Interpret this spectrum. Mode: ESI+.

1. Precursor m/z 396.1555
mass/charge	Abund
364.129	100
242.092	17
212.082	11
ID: Tentative composition C21H22N3O5+. Another ion of the same compound would help confirm this. It comes off at 4.1 min.
Fragment ions: 212.082 C12H10N3O+ | 242.092 C13H12N3O2+ | 364.129 C20H18N3O4+ (CH4O lost)

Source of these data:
Source given for the study: environmental samples
Instrument: Q Exactive
Preparation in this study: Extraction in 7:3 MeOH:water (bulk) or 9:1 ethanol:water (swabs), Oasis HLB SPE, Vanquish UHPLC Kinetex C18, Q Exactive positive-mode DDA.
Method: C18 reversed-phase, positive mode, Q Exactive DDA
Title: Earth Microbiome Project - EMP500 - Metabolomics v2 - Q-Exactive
